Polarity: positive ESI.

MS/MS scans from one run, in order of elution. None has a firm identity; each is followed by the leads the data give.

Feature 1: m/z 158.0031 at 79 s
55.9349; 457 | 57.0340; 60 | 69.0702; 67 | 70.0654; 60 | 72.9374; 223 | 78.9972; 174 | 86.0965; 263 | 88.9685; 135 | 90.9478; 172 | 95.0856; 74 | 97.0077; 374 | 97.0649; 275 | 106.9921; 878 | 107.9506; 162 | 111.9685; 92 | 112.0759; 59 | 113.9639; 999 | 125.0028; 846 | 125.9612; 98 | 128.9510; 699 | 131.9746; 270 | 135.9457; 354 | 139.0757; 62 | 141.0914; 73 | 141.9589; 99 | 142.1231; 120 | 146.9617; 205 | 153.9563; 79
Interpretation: Reads as iron adduct ion (FeC5H10O2+).

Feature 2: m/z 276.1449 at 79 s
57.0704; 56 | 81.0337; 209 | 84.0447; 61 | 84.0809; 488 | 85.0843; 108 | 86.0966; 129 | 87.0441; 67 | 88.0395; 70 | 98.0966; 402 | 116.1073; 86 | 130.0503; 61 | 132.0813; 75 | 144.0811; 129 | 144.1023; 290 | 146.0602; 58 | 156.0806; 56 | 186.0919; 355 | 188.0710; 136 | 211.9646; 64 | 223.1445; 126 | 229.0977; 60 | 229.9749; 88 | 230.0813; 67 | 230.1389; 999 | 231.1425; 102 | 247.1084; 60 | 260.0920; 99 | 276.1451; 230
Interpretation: Precursor loses CH2O2 to 230.1389, C5H8O4 to 144.1023. Ion formula probably C12H22NO6+. Likely class: Carboxylic acids and derivatives.

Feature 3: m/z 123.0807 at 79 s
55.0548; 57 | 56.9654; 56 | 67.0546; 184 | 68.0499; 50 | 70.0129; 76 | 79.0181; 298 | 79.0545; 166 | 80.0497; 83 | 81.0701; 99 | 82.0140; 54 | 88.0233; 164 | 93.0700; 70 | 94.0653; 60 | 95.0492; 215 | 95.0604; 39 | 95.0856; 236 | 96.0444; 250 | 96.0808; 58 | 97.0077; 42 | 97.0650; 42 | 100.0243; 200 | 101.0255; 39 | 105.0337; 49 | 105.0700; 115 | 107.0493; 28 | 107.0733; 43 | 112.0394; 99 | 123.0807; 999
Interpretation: Precursor loses H2O to 105.0700, CO to 95.0856, C2H4 to 95.0492, C2H2O to 81.0701. Likely formula C8H10O ([M+H]+, ion C8H11O+).
Candidates for C8H10O [M+H]+, with the chance of each: 12% 1-Phenylethanol, CC(O)c1ccccc1; 5% 2-Phenylethanol, OCCc1ccccc1; 5% 2-Methylbenzyl alcohol, Cc1ccccc1CO; 78% none of these

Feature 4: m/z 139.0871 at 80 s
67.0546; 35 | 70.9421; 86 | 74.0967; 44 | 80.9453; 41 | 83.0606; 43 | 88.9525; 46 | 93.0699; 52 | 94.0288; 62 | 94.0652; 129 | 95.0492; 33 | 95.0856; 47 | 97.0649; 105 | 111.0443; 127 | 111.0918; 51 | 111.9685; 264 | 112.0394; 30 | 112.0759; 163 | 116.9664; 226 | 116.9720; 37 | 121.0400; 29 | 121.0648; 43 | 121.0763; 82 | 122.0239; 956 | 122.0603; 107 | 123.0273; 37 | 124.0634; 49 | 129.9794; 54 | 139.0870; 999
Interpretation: Precursor loses NH3 to 122.0603, HCN to 112.0759, CH3NO to 94.0652. Ion formula probably C7H11N2O+. Some main peaks are unassigned, so the spectrum may be mixed.

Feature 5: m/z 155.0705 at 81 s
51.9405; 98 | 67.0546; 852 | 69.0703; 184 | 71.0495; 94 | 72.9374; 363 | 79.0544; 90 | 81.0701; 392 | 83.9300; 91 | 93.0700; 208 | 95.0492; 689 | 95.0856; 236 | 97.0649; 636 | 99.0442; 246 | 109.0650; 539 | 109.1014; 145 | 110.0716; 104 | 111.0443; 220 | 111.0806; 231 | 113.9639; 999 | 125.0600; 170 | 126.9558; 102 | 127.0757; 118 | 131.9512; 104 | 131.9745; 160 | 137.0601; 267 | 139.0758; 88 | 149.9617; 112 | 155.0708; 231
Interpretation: Precursor loses H2O to 137.0601, CH2O2 to 109.0650, C2H4O2 to 95.0492, C2H2O3 to 81.0701. Fragments: 137.0601 C8H9O2+, 109.0650 C7H9O+, 97.0649 C6H9O+, 95.0492 C6H7O+, 81.0701 C6H9+, 67.0546 C5H7+. The ion is C8H11O3+.

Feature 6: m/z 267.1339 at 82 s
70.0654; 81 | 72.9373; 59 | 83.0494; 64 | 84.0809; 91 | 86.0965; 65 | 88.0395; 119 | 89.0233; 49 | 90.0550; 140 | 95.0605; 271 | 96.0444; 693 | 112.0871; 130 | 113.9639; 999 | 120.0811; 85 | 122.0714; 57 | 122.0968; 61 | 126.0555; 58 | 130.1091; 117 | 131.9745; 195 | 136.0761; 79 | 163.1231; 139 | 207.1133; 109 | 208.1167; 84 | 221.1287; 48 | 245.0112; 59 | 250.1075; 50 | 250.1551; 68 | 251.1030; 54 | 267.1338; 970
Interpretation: Precursor loses C2H4O2 to 207.1133. Likely formula C13H18N2O4 ([M+H]+, ion C13H19N2O4+). This scan alone may not settle the call.

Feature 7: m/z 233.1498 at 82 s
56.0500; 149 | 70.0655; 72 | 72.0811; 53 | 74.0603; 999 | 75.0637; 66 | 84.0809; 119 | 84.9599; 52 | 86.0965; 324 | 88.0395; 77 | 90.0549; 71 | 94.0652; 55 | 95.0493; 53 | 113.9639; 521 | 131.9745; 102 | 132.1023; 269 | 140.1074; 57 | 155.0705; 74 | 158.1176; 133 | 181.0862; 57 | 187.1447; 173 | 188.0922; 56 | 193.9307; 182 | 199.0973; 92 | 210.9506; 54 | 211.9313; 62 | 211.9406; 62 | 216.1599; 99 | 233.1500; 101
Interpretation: Precursor loses CH2O2 to 187.1447, C2H5NO2 to 158.1176. Fragment formulas: 187.1447 C9H19N2O2+, 132.1023 C6H14NO2+, 86.0965 C5H12N+, 74.0603 C3H8NO+. Likely formula C10H20N2O4 ([M+H]+, ion C10H21N2O4+).

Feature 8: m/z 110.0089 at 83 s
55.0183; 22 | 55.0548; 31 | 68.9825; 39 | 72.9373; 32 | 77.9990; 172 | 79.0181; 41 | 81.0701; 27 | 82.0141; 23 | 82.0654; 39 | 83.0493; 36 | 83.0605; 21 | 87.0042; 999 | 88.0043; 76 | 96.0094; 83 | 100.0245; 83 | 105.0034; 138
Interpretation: Reads as magnesium adduct ion (MgC3H4NO2+).
